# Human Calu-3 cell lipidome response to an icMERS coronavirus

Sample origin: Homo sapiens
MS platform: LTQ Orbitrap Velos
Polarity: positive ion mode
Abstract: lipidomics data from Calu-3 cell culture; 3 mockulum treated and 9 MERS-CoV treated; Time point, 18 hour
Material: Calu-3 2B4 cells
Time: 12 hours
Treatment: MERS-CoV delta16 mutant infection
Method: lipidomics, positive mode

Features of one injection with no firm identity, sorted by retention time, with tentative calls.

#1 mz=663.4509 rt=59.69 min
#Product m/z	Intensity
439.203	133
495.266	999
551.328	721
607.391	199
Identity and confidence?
[M+H]+ of C42H63O4P; probably Tris(2,4-di-tert-butylphenyl)phosphate, CC(C)(C)c1ccc(OP(=O)(Oc2ccc(C(C)(C)C)cc2C(C)(C)C)Oc2ccc(C(C)(C)C)cc2C(C)(C)C)c(C(C)(C)C)c1 or a near isomer. Likely class: Organic phosphoric acids and derivatives. Confidence 0.75.
Structure candidates for C42H63O4P [M+H]+, most likely first: Tris(2,4-di-tert-butylphenyl)phosphate, CC(C)(C)c1ccc(OP(=O)(Oc2ccc(C(C)(C)C)cc2C(C)(C)C)Oc2ccc(C(C)(C)C)cc2C(C)(C)C)c(C(C)(C)C)c1 40%; tris(3,5-ditert-butylphenyl) phosphate, CC(C)(C)c1cc(OP(=O)(Oc2cc(C(C)(C)C)cc(C(C)(C)C)c2)Oc2cc(C(C)(C)C)cc(C(C)(C)C)c2)cc(C(C)(C)C)c1 4%; not listed 56%
Annotated peaks: 607.391 C38H56O4P+ (loss of C4H8); 551.328 C34H48O4P+ (loss of C8H16); 495.266 C30H40O4P+ (loss of C12H24); 439.203 C26H32O4P+

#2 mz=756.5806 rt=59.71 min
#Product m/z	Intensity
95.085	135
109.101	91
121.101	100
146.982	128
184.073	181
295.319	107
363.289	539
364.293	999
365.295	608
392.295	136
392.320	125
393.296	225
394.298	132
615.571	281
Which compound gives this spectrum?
By mass alone: 121.101 C9H13+, 109.101 C8H13+, 95.085 C7H11+.

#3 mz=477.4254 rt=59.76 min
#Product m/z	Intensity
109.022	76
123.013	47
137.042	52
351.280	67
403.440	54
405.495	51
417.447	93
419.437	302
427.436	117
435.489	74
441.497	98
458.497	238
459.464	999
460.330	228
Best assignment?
Best ion formula, uncertain: C29H58NaO3+. This ion alone may not settle the call.

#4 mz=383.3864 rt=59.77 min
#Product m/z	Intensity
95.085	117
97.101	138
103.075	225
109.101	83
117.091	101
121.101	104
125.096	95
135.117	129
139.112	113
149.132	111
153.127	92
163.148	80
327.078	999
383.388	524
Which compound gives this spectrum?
C25H51O2+; most likely C25H50O2 as [M+H]+. No structure assigned. Likely class: Fatty Acyls. Confidence 0.87.
Structure candidates for C25H50O2 [M+H]+, most likely first: Methyl tetracosanoate, CCCCCCCCCCCCCCCCCCCCCCCC(=O)OC 38%; not listed 62%
Annotated peaks: 383.388 precursor; 163.148 C12H19+; 153.127 C10H17O+; 149.132 C11H17+; 139.112 C9H15O+; 135.117 C10H15+; 125.096 C8H13O+; 121.101 C9H13+; 117.091 C6H13O2+; 109.101 C8H13+; 103.075 C5H11O2+; 97.101 C7H13+; 95.085 C7H11+

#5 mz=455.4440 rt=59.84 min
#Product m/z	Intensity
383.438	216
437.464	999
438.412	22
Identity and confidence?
Best ion formula, uncertain: C29H59O3+. A better scan would help confirm this. Some main peaks are unassigned, so the spectrum may be mixed.

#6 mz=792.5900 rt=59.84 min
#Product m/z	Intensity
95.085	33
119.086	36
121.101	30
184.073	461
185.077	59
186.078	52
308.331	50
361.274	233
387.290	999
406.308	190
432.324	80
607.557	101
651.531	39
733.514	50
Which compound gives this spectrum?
Best ion formula, uncertain: C46H83NO7P+. Likely class: Glycerophospholipids. Confidence 0.80.
Annotated peaks: 733.514 C43H74O7P+ (loss of C3H9N); 432.324 C23H47NO4P+; 406.308 C21H45NO4P+; 387.290 C25H39O3+; 361.274 C23H37O3+; 308.331 C21H42N+; 184.073 C5H15NO4P+

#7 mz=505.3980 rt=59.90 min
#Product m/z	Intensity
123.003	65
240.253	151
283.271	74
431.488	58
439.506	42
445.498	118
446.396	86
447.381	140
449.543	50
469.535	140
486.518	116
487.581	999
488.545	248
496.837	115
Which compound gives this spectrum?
Best ion formula, uncertain: C30H53N2O4+. A better scan would help confirm this.

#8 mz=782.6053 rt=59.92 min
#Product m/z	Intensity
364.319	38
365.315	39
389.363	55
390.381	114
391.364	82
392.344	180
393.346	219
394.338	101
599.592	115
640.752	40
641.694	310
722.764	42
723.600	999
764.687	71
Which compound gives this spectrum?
Best ion formula, uncertain: C45H85NO7P+. A better scan would help confirm this.

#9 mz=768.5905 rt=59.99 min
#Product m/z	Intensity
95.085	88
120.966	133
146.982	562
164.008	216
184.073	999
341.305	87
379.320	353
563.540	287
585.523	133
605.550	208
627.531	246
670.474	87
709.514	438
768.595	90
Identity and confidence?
Tentatively the lipid PC 36:2 (C44H84NO8P, [M+H-H2O]+). A better scan would help confirm this. Confidence 0.58.
Annotated peaks: 768.595 precursor; 709.514 C41H74O7P+ (loss of C3H9N); 605.550 C39H73O4+ (loss of C5H10NO3P); 585.523 C39H69O3+ (loss of C5H14NO4P); 563.540 C37H71O3+; 379.320 C24H43O3+; 341.305 C21H41O3+; 184.073 C5H15NO4P+; 95.085 C7H11+

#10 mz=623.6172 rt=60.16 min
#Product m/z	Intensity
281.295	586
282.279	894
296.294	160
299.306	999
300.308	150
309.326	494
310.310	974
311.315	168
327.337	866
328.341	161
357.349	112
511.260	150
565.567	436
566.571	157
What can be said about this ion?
Best ion formula, uncertain: C38H79N4O2+. A better scan would help confirm this. Confidence 0.72.
Structure candidates for C38H78N4O2 [M+H]+, most likely first: CCCCCCCCCCCCCCCC(=O)NCCNCCNCCNC(=O)CCCCCCCCCCCCCCC 27%; not listed 73%
Annotated peaks: 565.567 C36H73N2O2+ (loss of C2H6N2); 357.349 C21H45N2O2+; 327.337 C20H43N2O+; 310.310 C20H40NO+; 309.326 C20H41N2+; 299.306 C18H39N2O+; 296.294 C19H38NO+; 282.279 C18H36NO+; 281.295 C18H37N2+

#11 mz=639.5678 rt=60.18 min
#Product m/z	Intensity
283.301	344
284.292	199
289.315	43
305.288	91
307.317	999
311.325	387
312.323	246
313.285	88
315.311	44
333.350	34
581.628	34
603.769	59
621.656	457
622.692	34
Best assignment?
Best ion formula, uncertain: C43H75O3+. A better scan would help confirm this. Some main peaks are unassigned, so the spectrum may be mixed.

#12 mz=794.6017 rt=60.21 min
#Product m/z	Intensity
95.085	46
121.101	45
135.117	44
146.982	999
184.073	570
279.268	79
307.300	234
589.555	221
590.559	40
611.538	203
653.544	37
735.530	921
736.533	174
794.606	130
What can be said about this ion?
Tentatively the lipid PC O-36:2 (C44H86NO7P, [M+Na]+). Confidence 0.66.
Annotated peaks: 794.606 precursor; 735.530 C41H77NaO7P+ (loss of C3H9N); 307.300 C21H39O+; 279.268 C19H35O+; 146.982 C2H5NaO4P+; 135.117 C10H15+; 121.101 C9H13+; 95.085 C7H11+

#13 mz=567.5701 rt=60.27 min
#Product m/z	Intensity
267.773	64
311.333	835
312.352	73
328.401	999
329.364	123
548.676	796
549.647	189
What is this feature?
Best ion formula, uncertain: C36H73N2O2+. What was isolated is the M+2 isotope of that ion.

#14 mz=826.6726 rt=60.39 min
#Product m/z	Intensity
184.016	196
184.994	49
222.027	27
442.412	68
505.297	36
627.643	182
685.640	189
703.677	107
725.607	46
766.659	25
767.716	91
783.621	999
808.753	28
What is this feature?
Tentatively the lipid HexCer 42:1;O4 (C48H93NO10, [M+H-H2O]+). A better scan would help confirm this. Confidence 0.66.
Annotated peaks: 783.621 C45H85NO9+•; 725.607 C47H81O5+ (loss of CH11NO4); 627.643 C44H83O+ (loss of C4H9NO8)

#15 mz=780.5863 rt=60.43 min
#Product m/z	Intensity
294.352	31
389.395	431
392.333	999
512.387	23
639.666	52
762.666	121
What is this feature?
Best ion formula, uncertain: C45H83NO7P+.

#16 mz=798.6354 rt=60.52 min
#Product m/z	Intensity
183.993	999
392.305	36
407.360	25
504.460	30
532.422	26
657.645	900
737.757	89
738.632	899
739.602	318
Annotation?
Best ion formula, uncertain: C46H89NO7P+. A better scan would help confirm this.

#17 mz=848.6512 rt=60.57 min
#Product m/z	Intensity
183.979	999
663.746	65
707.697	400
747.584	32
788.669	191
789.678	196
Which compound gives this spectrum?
Best ion formula, uncertain: C48H91NNaO9+. A better scan would help confirm this.

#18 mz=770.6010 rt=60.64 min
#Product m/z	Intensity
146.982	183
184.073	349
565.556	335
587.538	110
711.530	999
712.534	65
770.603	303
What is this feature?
Best ion formula, uncertain: C42H86NNaO7P+. Confidence 0.81.
Annotated peaks: 770.603 precursor; 711.530 C39H77NaO7P+ (loss of C3H9N); 565.556 C37H73O3+; 146.982 C2H5NaO4P+

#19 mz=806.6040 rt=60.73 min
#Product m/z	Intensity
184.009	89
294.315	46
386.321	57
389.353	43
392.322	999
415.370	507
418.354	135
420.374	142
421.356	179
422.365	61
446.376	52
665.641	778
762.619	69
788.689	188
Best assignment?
The ion is C47H85NO7P+. A better scan would help confirm this.

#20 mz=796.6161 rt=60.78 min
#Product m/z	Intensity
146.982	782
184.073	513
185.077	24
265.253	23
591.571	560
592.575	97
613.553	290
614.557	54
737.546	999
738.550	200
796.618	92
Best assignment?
Best ion formula, uncertain: C44H88NNaO7P+. Likely class: Glycerophospholipids. Confidence 0.80.
Annotated peaks: 796.618 precursor; 737.546 C41H79NaO7P+ (loss of C3H9N); 591.571 C39H75O3+; 146.982 C2H5NaO4P+

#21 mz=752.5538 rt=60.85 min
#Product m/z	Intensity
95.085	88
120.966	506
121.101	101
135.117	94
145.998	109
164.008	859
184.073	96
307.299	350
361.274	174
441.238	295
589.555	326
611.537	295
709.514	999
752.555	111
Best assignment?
Best ion formula, uncertain: C41H80NNaO7P+. This ion alone may not settle the call. Confidence 0.74.
Annotated peaks: 752.555 precursor; 709.514 C39H75NaO7P+ (loss of C2H5N); 611.537 C39H72NaO3+ (loss of C2H8NO4P); 441.238 C21H39NaO6P+; 361.274 C23H37O3+; 307.299 C21H39O+; 164.008 C2H8NNaO4P+; 145.998 C2H6NNaO3P+; 135.117 C10H15+; 121.101 C9H13+; 95.085 C7H11+

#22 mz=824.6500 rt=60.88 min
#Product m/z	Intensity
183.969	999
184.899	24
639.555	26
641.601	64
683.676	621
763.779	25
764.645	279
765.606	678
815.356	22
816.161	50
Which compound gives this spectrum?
Best ion formula, uncertain: C48H91NO7P+. A better scan would help confirm this.

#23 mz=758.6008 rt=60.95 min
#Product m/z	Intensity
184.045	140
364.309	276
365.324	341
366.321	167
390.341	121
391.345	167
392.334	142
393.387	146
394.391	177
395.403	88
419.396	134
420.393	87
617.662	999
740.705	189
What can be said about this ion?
Best ion formula, uncertain: C43H85NO7P+. A better scan would help confirm this. Some main peaks are unassigned, so the spectrum may be mixed.

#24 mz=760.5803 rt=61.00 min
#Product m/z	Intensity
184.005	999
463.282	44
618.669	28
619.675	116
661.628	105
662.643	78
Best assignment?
Best ion formula, uncertain: C42H83NO8P+. A better scan would help confirm this. Some main peaks are unassigned, so the spectrum may be mixed.

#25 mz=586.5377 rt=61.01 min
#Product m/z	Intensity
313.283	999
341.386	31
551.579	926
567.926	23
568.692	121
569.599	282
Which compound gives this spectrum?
The ion is C35H72NO5+. A better scan would help confirm this. Some main peaks are unassigned, so the spectrum may be mixed.

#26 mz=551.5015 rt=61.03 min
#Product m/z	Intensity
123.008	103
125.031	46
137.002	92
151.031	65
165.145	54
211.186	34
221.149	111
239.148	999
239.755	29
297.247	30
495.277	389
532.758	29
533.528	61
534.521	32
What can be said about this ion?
The ion is C35H67O4+. A better scan would help confirm this.

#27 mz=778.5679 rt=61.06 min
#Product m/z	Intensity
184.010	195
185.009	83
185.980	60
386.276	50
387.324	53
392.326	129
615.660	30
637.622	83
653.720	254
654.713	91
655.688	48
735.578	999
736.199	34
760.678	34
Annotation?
Best ion formula, uncertain: C43H82NNaO7P+. A better scan would help confirm this. Some main peaks are unassigned, so the spectrum may be mixed.

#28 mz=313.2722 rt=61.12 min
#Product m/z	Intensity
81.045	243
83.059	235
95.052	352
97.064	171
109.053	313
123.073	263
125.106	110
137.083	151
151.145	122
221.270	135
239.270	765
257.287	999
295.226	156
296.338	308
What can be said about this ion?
Best ion formula, uncertain: C19H37O3+. A better scan would help confirm this. Some main peaks are unassigned, so the spectrum may be mixed.

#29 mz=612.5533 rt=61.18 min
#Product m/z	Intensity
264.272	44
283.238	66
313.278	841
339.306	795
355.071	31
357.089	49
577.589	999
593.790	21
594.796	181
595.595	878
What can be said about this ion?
Best ion formula, uncertain: C37H74NO5+. A better scan would help confirm this. Some main peaks are unassigned, so the spectrum may be mixed.
